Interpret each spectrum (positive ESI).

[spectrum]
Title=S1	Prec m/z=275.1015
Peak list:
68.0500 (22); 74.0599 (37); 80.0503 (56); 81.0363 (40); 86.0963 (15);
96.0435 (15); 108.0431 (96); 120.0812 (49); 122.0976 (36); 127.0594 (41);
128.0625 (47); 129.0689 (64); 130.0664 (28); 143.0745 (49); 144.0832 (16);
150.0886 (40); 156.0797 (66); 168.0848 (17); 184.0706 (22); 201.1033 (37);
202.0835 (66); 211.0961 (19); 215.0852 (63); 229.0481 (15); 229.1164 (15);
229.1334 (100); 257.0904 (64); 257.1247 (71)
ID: Neutral losses: H2O to 257.0904, C2H2O3 to 201.1033. Low-mass fragments fit 130.0664 C9H8N+, 122.0976 C8H12N+, 120.0812 C8H10N+, 86.0963 C5H12N+, 80.0503 C5H6N+, 74.0599 C3H8NO+, 68.0500 C4H6N+. Retention time: 345 s.

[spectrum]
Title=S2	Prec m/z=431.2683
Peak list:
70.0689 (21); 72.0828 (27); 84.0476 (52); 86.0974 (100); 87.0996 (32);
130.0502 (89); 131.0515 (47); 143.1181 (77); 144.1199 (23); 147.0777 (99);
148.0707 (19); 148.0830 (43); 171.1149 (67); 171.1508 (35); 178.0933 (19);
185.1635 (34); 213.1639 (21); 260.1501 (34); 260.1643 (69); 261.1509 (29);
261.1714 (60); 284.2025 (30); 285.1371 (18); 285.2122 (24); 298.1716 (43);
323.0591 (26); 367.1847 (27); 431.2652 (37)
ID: Neutral losses: C6H10O4 to 285.2122. Low-mass fragments fit 130.0502 C5H8NO3+, 86.0974 C5H12N+. Retention time: 346 s.

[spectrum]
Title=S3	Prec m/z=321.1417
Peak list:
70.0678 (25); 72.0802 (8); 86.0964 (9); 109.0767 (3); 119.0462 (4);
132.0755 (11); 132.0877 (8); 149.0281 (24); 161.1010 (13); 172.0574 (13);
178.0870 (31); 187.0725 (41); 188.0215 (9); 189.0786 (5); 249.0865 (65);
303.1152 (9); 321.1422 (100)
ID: Low-mass fragments fit 109.0767 C6H9N2+, 86.0964 C5H12N+, 72.0802 C4H10N+. Retention time: 349 s.

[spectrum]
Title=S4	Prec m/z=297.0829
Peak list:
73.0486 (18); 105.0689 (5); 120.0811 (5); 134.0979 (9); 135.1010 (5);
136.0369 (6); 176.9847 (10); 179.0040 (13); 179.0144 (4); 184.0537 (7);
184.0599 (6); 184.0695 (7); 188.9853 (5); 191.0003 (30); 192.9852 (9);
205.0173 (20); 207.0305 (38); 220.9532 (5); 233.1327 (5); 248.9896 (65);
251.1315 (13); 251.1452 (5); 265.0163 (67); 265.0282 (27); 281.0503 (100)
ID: Likely siloxane background ion. Retention time: 353 s.

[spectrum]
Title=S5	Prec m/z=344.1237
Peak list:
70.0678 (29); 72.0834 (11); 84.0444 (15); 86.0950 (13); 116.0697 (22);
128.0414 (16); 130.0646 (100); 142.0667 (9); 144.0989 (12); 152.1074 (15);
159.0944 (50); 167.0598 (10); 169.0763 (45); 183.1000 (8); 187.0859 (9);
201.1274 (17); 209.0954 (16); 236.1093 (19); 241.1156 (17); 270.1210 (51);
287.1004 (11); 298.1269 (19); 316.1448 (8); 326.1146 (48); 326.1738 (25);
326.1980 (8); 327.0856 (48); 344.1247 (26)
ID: Formula candidates: C15H20F2N3O2S+ (76% of fragment height). If right, neutral C15H19F2N3O2S, [M+H]+. If C15H20F2N3O2S+: main product ions: 326.1146 C15H18F2N3OS+, 287.1004 C13H17F2N2OS+, 187.0859 C11H11N2O+, 167.0598 C11H7N2+, 159.0944 C7H15N2S+, 130.0646 C9H8N+, 116.0697 C5H10NO2+, 84.0444 C4H6NO+. Neutral losses: H2O to 326.1146. Retention time: 353 s.

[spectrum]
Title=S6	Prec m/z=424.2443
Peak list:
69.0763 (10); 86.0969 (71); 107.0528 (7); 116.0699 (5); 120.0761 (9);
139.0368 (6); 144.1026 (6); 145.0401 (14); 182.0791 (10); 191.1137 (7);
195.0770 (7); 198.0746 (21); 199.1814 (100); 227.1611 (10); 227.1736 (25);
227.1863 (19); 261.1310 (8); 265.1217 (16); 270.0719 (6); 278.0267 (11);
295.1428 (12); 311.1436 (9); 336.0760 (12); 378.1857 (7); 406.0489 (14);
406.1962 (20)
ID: Low-mass fragments fit 116.0699 C5H10NO2+, 86.0969 C5H12N+. Retention time: 353 s.

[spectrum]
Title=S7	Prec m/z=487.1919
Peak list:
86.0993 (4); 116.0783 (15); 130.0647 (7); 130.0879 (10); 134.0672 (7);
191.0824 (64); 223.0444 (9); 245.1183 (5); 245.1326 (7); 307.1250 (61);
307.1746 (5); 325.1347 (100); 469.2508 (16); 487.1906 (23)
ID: C21H31N2O11+; most likely C21H30N2O11 as [M+H]+. No structure assigned. Retention time: 353 s.
Peak formulas, by exact mass: 130.0647 C9H8N+ | 191.0824 C10H11N2O2+ | 223.0444 C7H11O8+ | 245.1183 C15H17O3+ | 245.1326 C19H17+ | 307.1746 C14H27O7+ (C7H4N2O4 lost) | 487.1906 C21H31N2O11+ (precursor)

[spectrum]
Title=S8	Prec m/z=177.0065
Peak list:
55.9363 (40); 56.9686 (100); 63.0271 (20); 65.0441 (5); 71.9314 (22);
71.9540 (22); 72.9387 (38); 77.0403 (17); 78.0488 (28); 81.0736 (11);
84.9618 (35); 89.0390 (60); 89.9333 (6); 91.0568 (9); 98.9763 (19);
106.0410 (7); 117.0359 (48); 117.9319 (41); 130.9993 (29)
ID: Likely inorganic or metal-containing ion. This scan alone may not settle the call. Retention time: 355 s.

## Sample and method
Source given for the study: vinegar
MS platform: Agilent 5977B,  TripleTOF5600
This injection: material: commercial vinegar
Dataset: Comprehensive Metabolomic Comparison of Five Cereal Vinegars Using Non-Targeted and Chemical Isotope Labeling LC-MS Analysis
